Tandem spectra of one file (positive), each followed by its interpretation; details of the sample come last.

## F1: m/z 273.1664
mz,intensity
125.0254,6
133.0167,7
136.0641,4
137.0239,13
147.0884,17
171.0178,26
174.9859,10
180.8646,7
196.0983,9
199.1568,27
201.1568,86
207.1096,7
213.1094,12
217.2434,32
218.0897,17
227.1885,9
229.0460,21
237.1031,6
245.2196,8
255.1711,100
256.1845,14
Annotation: Tentative composition C12H26NaO5+. This ion alone may not settle the call. Much of the strong signal is not assigned to this ion. Elutes at 265 s.

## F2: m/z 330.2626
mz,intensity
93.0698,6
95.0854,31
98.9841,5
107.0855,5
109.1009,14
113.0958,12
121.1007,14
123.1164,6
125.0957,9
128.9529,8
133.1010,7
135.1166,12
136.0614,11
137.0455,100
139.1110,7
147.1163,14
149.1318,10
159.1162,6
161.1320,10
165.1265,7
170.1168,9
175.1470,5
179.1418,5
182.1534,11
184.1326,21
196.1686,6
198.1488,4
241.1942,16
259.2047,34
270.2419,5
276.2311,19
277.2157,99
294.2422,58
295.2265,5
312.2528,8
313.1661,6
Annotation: Ion formula C18H36NO4+; adduct and structure open. Likely class: Fatty Acyls. Elutes at 284 s.
Peak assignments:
  312.2528 = C18H34NO3+
  295.2265 = C18H31O3+
  294.2422 = C18H32NO2+
  277.2157 = C18H29O2+
  276.2311 = C18H30NO+
  270.2419 = C16H32NO2+
  259.2047 = C18H27O+
  241.1942 = C18H25+
  198.1488 = C11H20NO2+
  196.1686 = C12H22NO+
  184.1326 = C10H18NO2+
  182.1534 = C11H20NO+
  179.1418 = C12H19O+
  175.1470 = C13H19+
  170.1168 = C9H16NO2+
  165.1265 = C11H17O+
  161.1320 = C12H17+
  159.1162 = C12H15+
  149.1318 = C11H17+
  147.1163 = C11H15+
  139.1110 = C9H15O+
  135.1166 = C10H15+
  133.1010 = C10H13+
  125.0957 = C8H13O+
  123.1164 = C9H15+
  121.1007 = C9H13+
  113.0958 = C7H13O+
  109.1009 = C8H13+
  107.0855 = C8H11+
  95.0854 = C7H11+
  93.0698 = C7H9+

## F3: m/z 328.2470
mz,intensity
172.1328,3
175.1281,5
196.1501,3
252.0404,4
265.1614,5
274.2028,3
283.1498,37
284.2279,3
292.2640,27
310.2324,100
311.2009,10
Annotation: Ion formula C18H34NO4+; adduct and structure open. This scan alone may not settle the call. Elutes at 321 s.

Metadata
Organism or sample type: Mus musculus
Acquired on: LTQ Orbitrap Velos
Sample: strain: C57BL/6J; time: 4 days; extract: MPLEx chloroform/methanol, lipid phase; method: LC-MS/MS lipidomics, positive mode, C18 150 mm; material: brain cortex; treatment: West Nile virus E218A mutant
Study: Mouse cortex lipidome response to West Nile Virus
